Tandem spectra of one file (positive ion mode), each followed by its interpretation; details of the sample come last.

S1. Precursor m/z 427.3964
(427.394) 100 [precursor]
(425.376) 4
(410.385) 12
(409.382) 32 [C30H49+ loss of H2O]
(299.272) 4 [C22H35+]
(233.226) 4 [C17H29+]
(231.210) 4 [C17H27+]
(219.211) 17 [C16H27+]
(217.195) 14 [C16H25+]
(207.174) 6 [C14H23O+]
(206.198) 6
(205.195) 35 [C15H25+]
(203.179) 15
(192.182) 13
(191.180) 72
(189.163) 8
(179.143) 9 [C12H19O+]
(177.164) 13
(163.148) 21
(161.132) 5 [C12H17+]
(149.132) 26
(137.132) 7
(135.117) 15
(123.117) 12
(121.101) 12
(109.101) 22 [C8H13+]
(107.085) 6 [C8H11+]
(95.086) 12 [C7H11+]
Result: Best ion formula, uncertain: C30H51O+. This scan alone may not settle the call. Confidence 0.85. RT = 1040 s

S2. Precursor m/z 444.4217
(444.419) 5 [precursor]
(428.396) 22
(427.393) 65 [C30H51O+ loss of NH3]
(426.380) 11
(425.377) 21
(410.386) 30
(409.382) 81 [C30H49+ loss of H2O + NH3]
(408.370) 6
(407.366) 10
(220.214) 5
(219.210) 28 [C16H27+]
(217.195) 22 [C16H25+]
(207.175) 9 [C14H23O+]
(205.195) 26 [C15H25+]
(204.183) 6
(203.179) 31
(192.183) 18
(191.179) 100
(189.163) 20
(177.163) 11
(163.148) 26
(149.132) 26
(137.132) 8
(135.116) 11
(123.117) 11
(121.101) 8
(109.101) 20 [C8H13+]
(95.086) 12 [C7H11+]
Result: Best ion formula, uncertain: C30H54NO+. This scan alone may not settle the call. Confidence 0.80. RT = 1040 s

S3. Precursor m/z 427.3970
(427.395) 100 [precursor]
(410.386) 9
(409.383) 25 [C30H49+ loss of H2O]
(299.273) 4 [C22H35+]
(233.226) 2 [C17H29+]
(231.211) 3 [C17H27+]
(220.214) 2
(219.211) 12 [C16H27+]
(217.195) 10 [C16H25+]
(207.174) 4 [C14H23O+]
(206.198) 4
(205.195) 26 [C15H25+]
(203.179) 10
(192.183) 10
(191.180) 58
(189.164) 5
(179.143) 3 [C12H19O+]
(177.164) 9
(163.148) 14
(161.132) 3 [C12H17+]
(149.132) 17
(137.132) 5
(135.117) 10
(123.117) 8
(121.101) 8
(109.101) 14 [C8H13+]
(107.085) 3 [C8H11+]
(95.086) 9 [C7H11+]
Result: Best ion formula, uncertain: C30H51O+. This scan alone may not settle the call. Confidence 0.85. RT = 1041 s

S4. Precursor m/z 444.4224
(444.419) 6 [precursor]
(428.396) 21
(427.393) 60 [C30H51O+ loss of NH3]
(426.380) 5
(425.377) 13
(410.386) 27
(409.382) 77 [C30H49+ loss of H2O + NH3]
(407.368) 5
(220.215) 5
(219.210) 28 [C16H27+]
(217.194) 18 [C16H25+]
(207.174) 8 [C14H23O+]
(206.199) 5
(205.195) 23 [C15H25+]
(203.179) 27
(192.182) 16
(191.180) 100
(189.164) 18
(177.163) 9
(163.148) 24
(161.133) 5 [C12H17+]
(149.132) 27
(137.132) 7
(135.116) 10
(123.116) 10
(121.101) 9
(109.101) 19 [C8H13+]
(95.086) 11 [C7H11+]
Result: Best ion formula, uncertain: C30H54NO+. This scan alone may not settle the call. Confidence 0.82. RT = 1041 s

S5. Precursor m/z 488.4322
(472.404) 6 [C27H54NO5+ loss of CH4]
(471.404) 19 [C28H55O5+ loss of NH3]
(409.381) 5
(360.285) 4
(359.279) 23 [C20H39O5+]
(248.156) 7
(247.153) 38 [C12H23O5+]
(201.149) 8 [C11H21O3+]
(136.031) 5
(135.029) 100 [C4H7O5+]
(117.018) 8 [C4H5O4+]
(113.132) 23 [C8H17+]
(107.034) 5 [C3H7O4+]
(89.024) 27 [C3H5O3+]
(71.087) 5 [C5H11+]
Result: Ion C28H58NO5+, likely [M+NH4]+ of C28H54O5; structure open. This scan alone may not settle the call. Confidence 0.92. RT = 1042 s

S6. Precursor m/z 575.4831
(410.385) 44
(409.381) 100 [C30H49+]
(407.361) 8
(327.312) 10
(285.253) 8
(253.179) 12
(219.210) 12 [C16H27+]
(218.197) 10
(217.196) 25 [C16H25+]
(205.196) 24 [C15H25+]
(203.179) 65
(191.178) 66
(189.164) 27
(177.160) 11
(167.108) 19 [C10H15O2+]
(163.148) 27
(161.132) 14 [C12H17+]
(149.131) 31
(149.098) 17
(147.118) 14 [C11H15+]
(145.123) 9 [C8H17O2+]
(137.133) 15
(135.117) 27
(123.118) 17
(121.102) 14
(110.104) 10
(109.101) 82 [C8H13+]
(107.084) 14 [C8H11+]
Result: Ion C40H63O2+, likely [M+H]+ of C40H62O2; structure open. Confidence 0.80. RT = 1043 s

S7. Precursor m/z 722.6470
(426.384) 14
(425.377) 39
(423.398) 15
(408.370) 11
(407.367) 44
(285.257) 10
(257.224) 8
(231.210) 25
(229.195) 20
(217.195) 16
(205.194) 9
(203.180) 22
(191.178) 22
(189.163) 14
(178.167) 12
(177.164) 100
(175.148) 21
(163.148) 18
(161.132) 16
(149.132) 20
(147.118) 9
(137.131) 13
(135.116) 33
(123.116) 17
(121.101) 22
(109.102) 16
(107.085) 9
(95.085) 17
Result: Small ions: 109.102 C8H13+. Formula candidates: C48H84NO3+ (100% of fragment height). RT = 1043 s

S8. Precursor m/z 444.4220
(444.419) 26 [precursor]
(428.396) 26
(427.393) 72 [C30H51O+ loss of NH3]
(426.381) 8
(425.375) 13
(410.385) 34
(409.382) 100 [C30H49+ loss of H2O + NH3]
(247.242) 7 [C18H31+]
(245.226) 6 [C18H29+]
(220.213) 11
(219.210) 67 [C16H27+]
(217.195) 17 [C16H25+]
(207.175) 8 [C14H23O+]
(206.197) 6
(205.194) 29 [C15H25+]
(203.179) 23
(192.182) 15
(191.179) 92
(189.164) 12
(177.164) 10
(163.148) 23
(149.132) 22
(137.132) 7
(135.116) 7
(123.117) 10
(121.101) 5
(109.101) 17 [C8H13+]
(95.085) 12 [C7H11+]
Result: Ion C30H54NO+, likely [M+NH4]+ of C30H50O; structure open. This scan alone may not settle the call. Confidence 0.82. RT = 1044 s

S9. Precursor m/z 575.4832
(575.487) 8 [precursor]
(410.382) 19
(409.383) 100 [C30H49+]
(407.365) 19 [C30H47+]
(299.273) 7 [C22H35+]
(271.186) 9
(255.190) 8
(253.182) 18
(245.226) 8 [C18H29+]
(219.208) 13 [C16H27+]
(217.195) 21 [C16H25+]
(206.201) 9
(205.196) 24 [C15H25+]
(203.179) 40
(191.179) 49
(189.162) 16
(167.100) 7
(163.146) 17
(161.131) 10 [C12H17+]
(149.134) 21
(149.098) 11
(147.116) 8 [C11H15+]
(135.114) 9
(123.115) 15
(121.099) 12
(109.101) 53 [C8H13+]
(107.085) 11 [C8H11+]
(95.086) 20 [C7H11+]
Result: Ion C40H63O2+, likely [M+H]+ of C40H62O2; structure open. Confidence 0.78. RT = 1045 s

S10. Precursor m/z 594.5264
(426.379) 6
(410.385) 30
(409.381) 100 [C30H49+]
(219.209) 17 [C16H27+]
(218.197) 10
(217.195) 33 [C16H25+]
(206.196) 6
(205.194) 45 [C15H25+]
(203.178) 22
(192.184) 12
(191.179) 79
(189.163) 18
(163.150) 13
(161.135) 6
(150.136) 6
(149.132) 34
(147.120) 5
(145.121) 88 [C8H17O2+]
(137.132) 12
(135.117) 17
(133.102) 6 [C10H13+]
(123.116) 11
(121.101) 7
(111.116) 10 [C8H15+]
(109.101) 18 [C8H13+]
(97.101) 10 [C7H13+]
(95.086) 14 [C7H11+]
(83.088) 6
Result: Best ion formula, uncertain: C40H68NO2+. This scan alone may not settle the call. Confidence 0.73. RT = 1045 s

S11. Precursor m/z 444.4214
(444.420) 30 [precursor]
(428.396) 21
(427.392) 64 [C30H51O+ loss of NH3]
(425.373) 8
(410.386) 30
(409.382) 100 [C30H49+ loss of H2O + NH3]
(259.240) 6 [C19H31+]
(247.242) 6 [C18H31+]
(245.226) 6 [C18H29+]
(231.213) 5
(220.214) 14
(219.210) 79 [C16H27+]
(217.196) 14 [C16H25+]
(206.202) 5
(205.194) 36 [C15H25+]
(203.181) 18
(192.182) 12
(191.180) 94
(189.165) 13
(177.163) 7
(163.148) 32
(149.133) 24
(137.132) 11
(135.116) 12
(123.116) 14
(121.100) 7
(109.101) 25 [C8H13+]
(95.085) 15 [C7H11+]
Result: Best ion formula, uncertain: C30H54NO+. This scan alone may not settle the call. Confidence 0.90. RT = 1046 s

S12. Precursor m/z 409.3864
(409.383) 100 [precursor]
(299.272) 6 [C22H35+]
(271.242) 5 [C20H31+]
(245.226) 5 [C18H29+]
(231.211) 8 [C17H27+]
(219.210) 11 [C16H27+]
(217.195) 24 [C16H25+]
(206.198) 7
(205.195) 39 [C15H25+]
(204.183) 5
(203.180) 31
(192.183) 10
(191.180) 57
(189.163) 9
(177.164) 10
(175.148) 6 [C13H19+]
(163.148) 14
(161.132) 6 [C12H17+]
(149.133) 36
(147.116) 7 [C11H15+]
(137.132) 8
(135.117) 19
(123.117) 13
(121.101) 12
(109.101) 23 [C8H13+]
(107.086) 8 [C8H11+]
(95.086) 15 [C7H11+]
(81.070) 5 [C6H9+]
Result: The ion is C30H49+. This scan alone may not settle the call. Confidence 0.93. RT = 1047 s

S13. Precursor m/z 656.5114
(579.461) 4 [C35H63O6+ loss of C2H7NO2]
(468.337) 6
(467.336) 21 [C27H47O6+]
(356.214) 7
(355.210) 33 [C19H31O6+]
(283.136) 8
(282.133) 17 [C14H20NO5+]
(265.125) 15
(264.122) 30 [C14H18NO4+]
(244.089) 4
(243.086) 39 [C11H15O6+]
(227.090) 8 [C11H15O5+]
(226.079) 12
(225.076) 100 [C11H13O5+]
(207.065) 12 [C11H11O4+]
(179.070) 5 [C10H11O3+]
(161.059) 3
Result: Best ion formula, uncertain: C37H70NO8+. Likely class: Carboxylic acids and derivatives. Confidence 0.82. RT = 1047 s

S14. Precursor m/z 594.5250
(410.385) 34
(409.382) 100 [C30H49+]
(271.241) 4 [C20H31+]
(219.210) 21 [C16H27+]
(218.202) 7
(217.194) 42 [C16H25+]
(206.199) 8
(205.195) 50 [C15H25+]
(203.180) 19
(192.182) 17
(191.179) 78
(189.164) 21
(177.163) 7
(175.147) 5 [C13H19+]
(163.146) 16
(161.131) 5 [C12H17+]
(149.133) 40
(145.123) 36 [C8H17O2+]
(137.132) 8
(135.117) 12
(123.118) 15
(121.101) 9
(111.118) 5 [C8H15+]
(109.101) 17 [C8H13+]
(107.086) 8 [C8H11+]
(97.101) 6 [C7H13+]
(95.086) 15 [C7H11+]
(81.069) 7 [C6H9+]
Result: Best ion formula, uncertain: C40H68NO2+. This scan alone may not settle the call. Confidence 0.72. RT = 1050 s

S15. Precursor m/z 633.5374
(601.488) 5
(441.380) 4
(439.350) 4
(410.389) 14
(409.382) 100
(327.304) 4 [C24H39+]
(299.271) 5 [C22H35+]
(257.229) 4
(231.211) 5 [C17H27+]
(219.214) 8
(217.194) 25 [C16H25+]
(205.194) 25 [C15H25+]
(203.178) 27
(192.183) 5
(191.179) 44
(189.160) 9
(177.162) 10
(167.107) 5 [C10H15O2+]
(163.148) 10
(161.132) 8 [C12H17+]
(150.134) 5
(149.133) 22
(135.117) 9
(123.120) 10
(121.101) 14
(109.101) 15 [C8H13+]
(107.086) 6 [C8H11+]
(95.085) 7 [C7H11+]
Result: Best ion formula, uncertain: C40H73O5+. This scan alone may not settle the call. Confidence 0.67. RT = 1050 s.
Chance of each structure for C40H72O5 [M+H]+: CCCCCCCCCC(=O)OC1CCC2(C)C(CCC3(C)C2CC(O)C2C(C(C)(O)CCCC(C)(C)O)CCC23C)C1(C)C 0.09; CCCCCCCCCC(=O)OC1CC2C3(C)CCC(O)C(C)(C)C3CCC2(C)C2(C)CCC(C(C)(O)CCCC(C)(C)O)C12 0.08; none of these 0.83

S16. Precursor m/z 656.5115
(579.460) 3
(468.339) 6
(467.336) 18 [C27H47O6+]
(409.382) 3
(395.261) 5 [C19H39O8+]
(394.256) 5
(356.213) 7
(355.211) 30 [C19H31O6+]
(337.200) 7 [C19H29O5+]
(283.137) 15
(282.133) 32 [C14H20NO5+]
(267.085) 3
(265.126) 31 [C11H21O7+]
(264.123) 58 [C14H18NO4+]
(244.087) 4
(243.086) 40 [C11H15O6+]
(227.092) 8 [C11H15O5+]
(226.078) 12
(225.075) 100 [C11H13O5+]
(207.065) 13 [C11H11O4+]
(192.137) 6 [C12H18NO+]
(179.070) 4 [C10H11O3+]
(161.059) 4
Result: Best ion formula, uncertain: C37H70NO8+. Likely class: Carboxylic acids and derivatives. Confidence 0.82. RT = 1050 s

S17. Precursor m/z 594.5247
(410.385) 31
(409.382) 100 [C30H49+]
(299.273) 4 [C22H35+]
(219.210) 16 [C16H27+]
(218.197) 8
(217.194) 35 [C16H25+]
(206.200) 6
(205.195) 35 [C15H25+]
(203.179) 18
(192.183) 12
(191.179) 65
(189.164) 21
(177.163) 6
(175.149) 4 [C13H19+]
(163.148) 9
(161.133) 7 [C12H17+]
(150.135) 4
(149.133) 38
(147.117) 5 [C11H15+]
(145.122) 23 [C8H17O2+]
(137.133) 13
(135.117) 15
(133.100) 4
(123.116) 10
(121.101) 7
(109.101) 19 [C8H13+]
(95.086) 13 [C7H11+]
(81.070) 5 [C6H9+]
Result: Best ion formula, uncertain: C40H68NO2+. This scan alone may not settle the call. Confidence 0.73. RT = 1051 s

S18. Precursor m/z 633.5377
(601.482) 7
(410.384) 16
(409.380) 100
(285.254) 6 [C21H33+]
(271.240) 5 [C20H31+]
(264.127) 5
(257.227) 5 [C19H29+]
(231.209) 4 [C17H27+]
(219.210) 7 [C16H27+]
(218.203) 5
(217.193) 14 [C16H25+]
(205.193) 19 [C15H25+]
(203.179) 23
(191.178) 56
(189.164) 9
(187.152) 4
(177.164) 7
(175.147) 5 [C13H19+]
(167.105) 8 [C10H15O2+]
(163.148) 12
(149.134) 13
(147.119) 7
(137.130) 6
(135.118) 6
(123.117) 6
(109.101) 13 [C8H13+]
(107.082) 4
(95.089) 8
Result: Best ion formula, uncertain: C40H73O5+. This scan alone may not settle the call. Confidence 0.67. RT = 1052 s.
Chance of each structure for C40H72O5 [M+H]+: CCCCCCCCCC(=O)OC1CCC2(C)C(CCC3(C)C2CC(O)C2C(C(C)(O)CCCC(C)(C)O)CCC23C)C1(C)C 0.09; CCCCCCCCCC(=O)OC1CC2C3(C)CCC(O)C(C)(C)C3CCC2(C)C2(C)CCC(C(C)(O)CCCC(C)(C)O)C12 0.08; none of these 0.83

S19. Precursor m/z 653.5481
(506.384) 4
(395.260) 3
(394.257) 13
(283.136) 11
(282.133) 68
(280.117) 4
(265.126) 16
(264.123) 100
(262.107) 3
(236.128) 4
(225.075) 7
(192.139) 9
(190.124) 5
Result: No confident match or formula. RT = 1052 s

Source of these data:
Species: Euphorbia platyclada
Acquired on: Maxis II q-TOF
Preparation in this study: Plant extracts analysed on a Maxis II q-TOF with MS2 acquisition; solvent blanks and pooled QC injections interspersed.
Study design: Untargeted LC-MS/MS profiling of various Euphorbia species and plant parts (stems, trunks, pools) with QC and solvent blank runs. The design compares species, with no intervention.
This injection: material: stem
Study: Various plant parts
MassIVE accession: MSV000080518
